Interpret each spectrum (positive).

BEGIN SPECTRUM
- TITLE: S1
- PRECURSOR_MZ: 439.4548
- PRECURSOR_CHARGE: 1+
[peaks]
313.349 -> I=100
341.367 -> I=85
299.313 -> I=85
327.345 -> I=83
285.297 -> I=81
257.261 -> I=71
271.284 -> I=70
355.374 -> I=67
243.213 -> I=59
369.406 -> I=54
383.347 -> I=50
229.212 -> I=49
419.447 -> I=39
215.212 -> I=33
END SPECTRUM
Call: Ion formula probably C29H59O2+. Some main peaks are unassigned, so the spectrum may be mixed. Retention 70.3 min.

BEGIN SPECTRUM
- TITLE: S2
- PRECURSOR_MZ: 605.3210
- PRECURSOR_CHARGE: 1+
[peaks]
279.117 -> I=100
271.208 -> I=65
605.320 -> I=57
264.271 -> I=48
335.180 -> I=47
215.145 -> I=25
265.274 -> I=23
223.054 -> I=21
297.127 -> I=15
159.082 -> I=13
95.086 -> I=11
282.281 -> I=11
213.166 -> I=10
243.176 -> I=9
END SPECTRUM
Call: Likely Bis (2,4-di-tert-butylphenyl) pentaerythritol diphosphite, CC(C)(C)c1ccc(OP2OCC3(CO2)COP(Oc2ccc(C(C)(C)C)cc2C(C)(C)C)OC3)c(C(C)(C)C)c1 or a close isomer (C33H50O6P2, [M+H]+). Estimated probability 0.87. Retention 69.6 min.
Candidates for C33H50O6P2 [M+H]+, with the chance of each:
- Bis (2,4-di-tert-butylphenyl) pentaerythritol diphosphite, CC(C)(C)c1ccc(OP2OCC3(CO2)COP(Oc2ccc(C(C)(C)C)cc2C(C)(C)C)OC3)c(C(C)(C)C)c1: 0.37
- something else: 0.63
Peak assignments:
- 95.086 C7H11+
- 159.082 C11H11O+
- 213.166 C16H21+
- 215.145 C15H19O+
- 223.054 C11H12O3P+
- 243.176 C17H23O+
- 271.208 C19H27O+
- 279.117 C15H20O3P+
- 335.180 C19H28O3P+
- 605.320 precursor

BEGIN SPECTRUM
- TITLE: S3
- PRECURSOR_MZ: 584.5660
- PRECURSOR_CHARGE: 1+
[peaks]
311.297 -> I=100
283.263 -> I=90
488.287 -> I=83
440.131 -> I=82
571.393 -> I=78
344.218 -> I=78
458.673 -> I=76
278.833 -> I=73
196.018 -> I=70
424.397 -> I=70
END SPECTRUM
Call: Ion formula probably C36H74NO4+. Retention 71.2 min.

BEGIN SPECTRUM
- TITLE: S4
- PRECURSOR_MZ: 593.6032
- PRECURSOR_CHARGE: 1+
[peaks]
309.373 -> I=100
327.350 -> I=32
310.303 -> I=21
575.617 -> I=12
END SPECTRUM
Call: Ion formula probably C38H77N2O2+. Some main peaks are unassigned, so the spectrum may be mixed. Retention 70.9 min.

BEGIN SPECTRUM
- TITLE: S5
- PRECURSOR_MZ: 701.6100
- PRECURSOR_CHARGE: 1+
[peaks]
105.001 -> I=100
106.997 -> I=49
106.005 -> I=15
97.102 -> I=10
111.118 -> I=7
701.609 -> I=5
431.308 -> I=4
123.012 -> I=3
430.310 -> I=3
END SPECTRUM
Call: Small ions: 111.118 C8H15+, 97.102 C7H13+. Retention 70.9 min.

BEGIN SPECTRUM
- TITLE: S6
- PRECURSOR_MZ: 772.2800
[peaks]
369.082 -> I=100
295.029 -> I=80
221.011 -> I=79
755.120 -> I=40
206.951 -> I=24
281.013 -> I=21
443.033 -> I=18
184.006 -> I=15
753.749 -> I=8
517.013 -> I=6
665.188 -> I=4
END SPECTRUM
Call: Reads as siloxane background ion. This scan alone may not settle the call. Estimated probability 0.93. Retention 70.1 min.

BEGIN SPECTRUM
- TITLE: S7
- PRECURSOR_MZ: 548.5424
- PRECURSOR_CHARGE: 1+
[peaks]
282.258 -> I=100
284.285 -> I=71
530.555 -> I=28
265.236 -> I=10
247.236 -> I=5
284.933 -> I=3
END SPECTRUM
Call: Ion formula C36H70NO2+; adduct and structure open. This scan alone may not settle the call. Estimated probability 0.97. Retention 69.9 min.

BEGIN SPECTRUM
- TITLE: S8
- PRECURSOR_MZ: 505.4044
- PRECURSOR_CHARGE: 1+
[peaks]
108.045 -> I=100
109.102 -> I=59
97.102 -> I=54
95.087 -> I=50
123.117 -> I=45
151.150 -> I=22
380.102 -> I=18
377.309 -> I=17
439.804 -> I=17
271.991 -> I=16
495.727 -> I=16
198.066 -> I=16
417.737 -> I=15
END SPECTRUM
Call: Tentative formulas, best first: C30H53N2O4+, score 0.66. The first would be C30H52N2O4 as [M+H]+. Under C30H53N2O4+: main product ions: 377.309 C24H41O3+, 151.150 C11H19+, 123.117 C9H15+, 109.102 C8H13+, 108.045 C6H6NO+, 97.102 C7H13+, 95.087 C7H11+. Retention 69.6 min.

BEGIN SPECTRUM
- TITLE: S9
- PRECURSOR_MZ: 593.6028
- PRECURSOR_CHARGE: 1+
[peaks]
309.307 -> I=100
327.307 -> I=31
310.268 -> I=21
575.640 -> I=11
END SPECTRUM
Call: Ion formula C38H77N2O2+; adduct and structure open. This scan alone may not settle the call. Some main peaks are unassigned, so the spectrum may be mixed. Retention 69.7 min.

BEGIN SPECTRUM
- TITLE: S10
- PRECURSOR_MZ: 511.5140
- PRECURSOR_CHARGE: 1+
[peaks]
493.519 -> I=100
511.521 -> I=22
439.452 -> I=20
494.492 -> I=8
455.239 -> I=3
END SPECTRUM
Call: Ion formula probably C33H67O3+. This scan alone may not settle the call. Some main peaks are unassigned, so the spectrum may be mixed. Retention 70.2 min.

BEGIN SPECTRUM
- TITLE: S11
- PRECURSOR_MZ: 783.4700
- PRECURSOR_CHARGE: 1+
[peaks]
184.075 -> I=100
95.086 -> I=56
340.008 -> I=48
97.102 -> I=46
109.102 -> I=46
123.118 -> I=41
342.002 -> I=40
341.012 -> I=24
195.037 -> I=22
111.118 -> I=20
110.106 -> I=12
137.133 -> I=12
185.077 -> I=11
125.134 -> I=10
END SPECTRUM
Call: Small ions: 137.133 C10H17+, 125.134 C9H17+, 123.118 C9H15+, 111.118 C8H15+, 109.102 C8H13+, 97.102 C7H13+, 95.086 C7H11+. Retention 70.8 min.

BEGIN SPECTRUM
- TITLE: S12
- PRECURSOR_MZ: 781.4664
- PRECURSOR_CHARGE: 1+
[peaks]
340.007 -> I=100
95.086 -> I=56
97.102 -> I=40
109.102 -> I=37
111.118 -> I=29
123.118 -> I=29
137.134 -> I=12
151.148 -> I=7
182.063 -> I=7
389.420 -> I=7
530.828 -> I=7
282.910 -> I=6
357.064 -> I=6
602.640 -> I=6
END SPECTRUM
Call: Small ions: 137.134 C10H17+, 123.118 C9H15+, 111.118 C8H15+, 109.102 C8H13+, 97.102 C7H13+, 95.086 C7H11+. Retention 70.7 min.

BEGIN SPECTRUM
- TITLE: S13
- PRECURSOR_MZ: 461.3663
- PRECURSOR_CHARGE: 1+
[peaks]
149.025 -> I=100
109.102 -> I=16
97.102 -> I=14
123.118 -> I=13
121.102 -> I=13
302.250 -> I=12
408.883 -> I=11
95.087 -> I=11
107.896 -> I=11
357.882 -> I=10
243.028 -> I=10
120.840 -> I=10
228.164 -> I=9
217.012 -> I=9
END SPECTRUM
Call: Ion formula probably C29H49O4+. This scan alone may not settle the call. Estimated probability 0.79. Retention 70.8 min.
Candidates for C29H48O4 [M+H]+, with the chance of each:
- 1-O-decyl 2-O-undecyl benzene-1,2-dicarboxylate, CCCCCCCCCCCOC(=O)c1ccccc1C(=O)OCCCCCCCCCC: 0.19
- 1-O-decyl 2-O-(9-methyldecyl) benzene-1,2-dicarboxylate, CCCCCCCCCCOC(=O)c1ccccc1C(=O)OCCCCCCCCC(C)C: 0.06
- 2-O-(8-methylnonyl) 1-O-undecyl benzene-1,2-dicarboxylate, CCCCCCCCCCCOC(=O)c1ccccc1C(=O)OCCCCCCCC(C)C: 0.04
- something else: 0.71
Peak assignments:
- 95.087 C7H11+
- 97.102 C7H13+
- 109.102 C8H13+
- 121.102 C9H13+
- 123.118 C9H15+
- 149.025 C8H5O3+

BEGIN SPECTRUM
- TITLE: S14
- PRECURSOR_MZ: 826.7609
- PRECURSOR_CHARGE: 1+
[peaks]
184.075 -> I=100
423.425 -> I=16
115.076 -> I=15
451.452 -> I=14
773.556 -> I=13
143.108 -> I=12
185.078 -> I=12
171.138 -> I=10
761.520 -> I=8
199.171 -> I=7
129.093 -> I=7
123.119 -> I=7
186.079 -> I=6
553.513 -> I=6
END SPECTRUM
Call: Small ions: 143.108 C8H15O2+, 129.093 C7H13O2+. Retention 70.7 min.

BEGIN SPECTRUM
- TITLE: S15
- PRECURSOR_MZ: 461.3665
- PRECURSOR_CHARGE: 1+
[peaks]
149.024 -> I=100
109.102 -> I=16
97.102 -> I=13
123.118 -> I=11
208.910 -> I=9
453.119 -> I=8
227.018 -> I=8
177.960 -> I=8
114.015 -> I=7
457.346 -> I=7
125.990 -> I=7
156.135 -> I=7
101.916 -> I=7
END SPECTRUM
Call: Ion formula probably C29H49O4+. Class: Benzene and substituted derivatives. This scan alone may not settle the call. Estimated probability 0.80. Retention 69.6 min.
Candidates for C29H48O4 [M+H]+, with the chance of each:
- 2-henicosoxycarbonylbenzoic acid, CCCCCCCCCCCCCCCCCCCCCOC(=O)c1ccccc1C(=O)O: 0.08
- 1-O-decyl 2-O-undecyl benzene-1,2-dicarboxylate, CCCCCCCCCCCOC(=O)c1ccccc1C(=O)OCCCCCCCCCC: 0.05
- something else: 0.87
Peak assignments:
- 97.102 C7H13+
- 109.102 C8H13+
- 123.118 C9H15+
- 149.024 C8H5O3+

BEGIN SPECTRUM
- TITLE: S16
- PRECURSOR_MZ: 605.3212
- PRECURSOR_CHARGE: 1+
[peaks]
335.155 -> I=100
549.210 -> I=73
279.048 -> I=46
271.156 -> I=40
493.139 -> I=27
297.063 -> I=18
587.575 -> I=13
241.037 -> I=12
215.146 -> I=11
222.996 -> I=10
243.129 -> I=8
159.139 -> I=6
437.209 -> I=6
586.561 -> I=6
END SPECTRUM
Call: Ion formula C33H51O6P2+; adduct and structure open. This scan alone may not settle the call. Retention 70.7 min.

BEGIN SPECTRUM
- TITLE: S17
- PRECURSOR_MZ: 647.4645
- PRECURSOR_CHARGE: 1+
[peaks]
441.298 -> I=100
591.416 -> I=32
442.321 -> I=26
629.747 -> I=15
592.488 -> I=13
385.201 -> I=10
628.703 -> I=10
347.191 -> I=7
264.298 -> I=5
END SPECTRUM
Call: Ion formula probably C42H64O3P+. Retention 71.3 min.

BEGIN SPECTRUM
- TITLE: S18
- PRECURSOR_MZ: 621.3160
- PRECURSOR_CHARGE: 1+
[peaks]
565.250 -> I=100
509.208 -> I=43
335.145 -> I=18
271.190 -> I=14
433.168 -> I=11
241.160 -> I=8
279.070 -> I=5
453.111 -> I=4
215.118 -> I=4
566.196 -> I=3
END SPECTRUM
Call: Ion formula C33H51O7P2+; adduct and structure open. This scan alone may not settle the call. Retention 71.4 min.

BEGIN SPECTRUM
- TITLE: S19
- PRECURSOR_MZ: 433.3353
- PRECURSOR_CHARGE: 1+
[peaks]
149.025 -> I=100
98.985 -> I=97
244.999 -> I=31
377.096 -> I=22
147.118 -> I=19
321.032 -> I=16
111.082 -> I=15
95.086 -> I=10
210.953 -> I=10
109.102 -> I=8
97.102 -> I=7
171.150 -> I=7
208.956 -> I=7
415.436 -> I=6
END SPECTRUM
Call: Small ions: 147.118 C11H15+, 111.082 C7H11O+, 109.102 C8H13+, 97.102 C7H13+, 95.086 C7H11+. Retention 70.4 min.

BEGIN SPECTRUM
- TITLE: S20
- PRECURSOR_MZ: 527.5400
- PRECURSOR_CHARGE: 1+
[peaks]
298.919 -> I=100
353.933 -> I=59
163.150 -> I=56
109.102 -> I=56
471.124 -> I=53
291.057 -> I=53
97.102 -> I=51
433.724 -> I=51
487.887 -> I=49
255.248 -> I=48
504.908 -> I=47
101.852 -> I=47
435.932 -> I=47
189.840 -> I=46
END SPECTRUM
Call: Reads as inorganic or metal-containing ion. Estimated probability 0.65. Retention 71.1 min.

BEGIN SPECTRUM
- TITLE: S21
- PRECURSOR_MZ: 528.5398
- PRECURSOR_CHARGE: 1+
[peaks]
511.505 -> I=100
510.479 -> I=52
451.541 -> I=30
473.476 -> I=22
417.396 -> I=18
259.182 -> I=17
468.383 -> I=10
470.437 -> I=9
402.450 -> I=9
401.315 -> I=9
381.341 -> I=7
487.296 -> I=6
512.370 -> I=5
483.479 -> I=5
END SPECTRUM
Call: Ion formula probably C33H70NO3+. Retention 70.3 min.

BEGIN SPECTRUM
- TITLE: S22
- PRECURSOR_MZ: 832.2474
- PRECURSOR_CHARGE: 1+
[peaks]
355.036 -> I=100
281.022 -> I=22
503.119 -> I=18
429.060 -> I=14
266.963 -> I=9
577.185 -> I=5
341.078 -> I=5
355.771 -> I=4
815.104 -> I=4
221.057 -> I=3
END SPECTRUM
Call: Reads as siloxane background ion. This scan alone may not settle the call. Estimated probability 0.93. Retention 69.9 min.

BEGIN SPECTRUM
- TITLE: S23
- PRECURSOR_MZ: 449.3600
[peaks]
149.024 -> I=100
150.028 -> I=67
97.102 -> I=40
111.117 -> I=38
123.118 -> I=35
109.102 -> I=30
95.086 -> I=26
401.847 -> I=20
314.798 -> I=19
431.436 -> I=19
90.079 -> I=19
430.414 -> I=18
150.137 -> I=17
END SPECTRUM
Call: Small ions: 123.118 C9H15+, 111.117 C8H15+, 109.102 C8H13+, 97.102 C7H13+, 95.086 C7H11+. Retention 70.2 min.

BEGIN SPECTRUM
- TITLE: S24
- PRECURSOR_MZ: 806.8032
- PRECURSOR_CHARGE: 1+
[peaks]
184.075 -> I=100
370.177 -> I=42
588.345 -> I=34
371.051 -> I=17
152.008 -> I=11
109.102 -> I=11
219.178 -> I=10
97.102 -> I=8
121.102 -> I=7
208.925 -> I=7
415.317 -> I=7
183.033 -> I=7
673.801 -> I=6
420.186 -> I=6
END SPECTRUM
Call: Small ions: 121.102 C9H13+, 109.102 C8H13+, 97.102 C7H13+. Retention 71.0 min.

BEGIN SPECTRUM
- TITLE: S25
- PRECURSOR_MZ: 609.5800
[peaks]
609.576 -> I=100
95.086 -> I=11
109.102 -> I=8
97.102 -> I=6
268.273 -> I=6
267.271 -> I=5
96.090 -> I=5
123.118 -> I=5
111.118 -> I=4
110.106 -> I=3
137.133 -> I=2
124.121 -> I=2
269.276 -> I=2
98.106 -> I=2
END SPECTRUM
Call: Small ions: 137.133 C10H17+, 123.118 C9H15+, 111.118 C8H15+, 109.102 C8H13+, 97.102 C7H13+, 95.086 C7H11+. Retention 70.6 min.

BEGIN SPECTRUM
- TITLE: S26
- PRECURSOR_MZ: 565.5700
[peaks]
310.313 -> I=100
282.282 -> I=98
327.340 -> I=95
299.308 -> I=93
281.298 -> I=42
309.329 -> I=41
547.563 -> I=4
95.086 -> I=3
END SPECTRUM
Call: Likely N-[2-(hexadecanoylamino)ethyl]octadecanamide, CCCCCCCCCCCCCCCCCC(=O)NCCNC(=O)CCCCCCCCCCCCCCC or a close isomer (C36H72N2O2, [M+H]+). Class: Fatty Acyls. Estimated probability 0.73. Retention 70.6 min.
Candidates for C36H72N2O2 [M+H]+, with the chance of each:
- N-[2-(hexadecanoylamino)ethyl]octadecanamide, CCCCCCCCCCCCCCCCCC(=O)NCCNC(=O)CCCCCCCCCCCCCCC: 0.73
- something else: 0.27
Peak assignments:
- 281.298 C18H37N2+
- 282.282 C18H36NO+
- 299.308 C18H39N2O+
- 309.329 C20H41N2+
- 310.313 C20H40NO+
- 327.340 C20H43N2O+

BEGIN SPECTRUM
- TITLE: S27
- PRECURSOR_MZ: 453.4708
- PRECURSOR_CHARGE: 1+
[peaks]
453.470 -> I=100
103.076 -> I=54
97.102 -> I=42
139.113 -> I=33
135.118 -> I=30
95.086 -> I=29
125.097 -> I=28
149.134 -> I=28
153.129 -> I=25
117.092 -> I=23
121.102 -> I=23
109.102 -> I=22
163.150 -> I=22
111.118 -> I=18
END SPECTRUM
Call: Tentatively methyl nonacosanoate, CCCCCCCCCCCCCCCCCCCCCCCCCCCCC(=O)OC or a related isomer (C30H60O2, [M+H]+). Class: Fatty Acyls. Estimated probability 0.51. Retention 70.8 min.
Candidates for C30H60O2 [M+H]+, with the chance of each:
- methyl nonacosanoate, CCCCCCCCCCCCCCCCCCCCCCCCCCCCC(=O)OC: 0.37
- ethyl octacosanoate, CCCCCCCCCCCCCCCCCCCCCCCCCCCC(=O)OCC: 0.06
- Octyl docosanoate, CCCCCCCCCCCCCCCCCCCCCC(=O)OCCCCCCCC: 0.04
- something else: 0.53
Peak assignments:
- 95.086 C7H11+
- 97.102 C7H13+
- 103.076 C5H11O2+
- 109.102 C8H13+
- 111.118 C8H15+
- 117.092 C6H13O2+
- 121.102 C9H13+
- 125.097 C8H13O+
- 135.118 C10H15+
- 139.113 C9H15O+
- 149.134 C11H17+
- 153.129 C10H17O+
- 163.150 C12H19+
- 453.470 precursor

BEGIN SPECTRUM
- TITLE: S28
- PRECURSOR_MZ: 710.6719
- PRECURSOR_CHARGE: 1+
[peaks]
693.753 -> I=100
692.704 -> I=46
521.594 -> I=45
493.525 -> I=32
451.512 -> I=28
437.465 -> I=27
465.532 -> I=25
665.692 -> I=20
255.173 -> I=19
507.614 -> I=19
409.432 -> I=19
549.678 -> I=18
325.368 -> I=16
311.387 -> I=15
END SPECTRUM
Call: Ion formula probably C44H88NO5+. Retention 70.4 min.

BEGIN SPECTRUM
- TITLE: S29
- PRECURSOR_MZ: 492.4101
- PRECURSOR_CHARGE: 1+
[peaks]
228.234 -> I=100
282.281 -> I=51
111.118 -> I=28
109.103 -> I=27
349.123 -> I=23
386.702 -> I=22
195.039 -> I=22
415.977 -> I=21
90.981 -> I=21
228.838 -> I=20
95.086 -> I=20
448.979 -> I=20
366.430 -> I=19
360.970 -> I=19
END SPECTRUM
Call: Small ions: 111.118 C8H15+, 109.103 C8H13+, 95.086 C7H11+. Tentative formulas, best first: C30H54NO4+, score 0.34. Retention 69.8 min.

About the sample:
Organism or sample type: Mus musculus
Instrument: LTQ Orbitrap Velos
Preparation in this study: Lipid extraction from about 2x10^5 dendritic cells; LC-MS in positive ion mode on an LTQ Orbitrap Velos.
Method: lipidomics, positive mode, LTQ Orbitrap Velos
Time: 0 h
Material: dendritic cells
Treatment: untreated
Title: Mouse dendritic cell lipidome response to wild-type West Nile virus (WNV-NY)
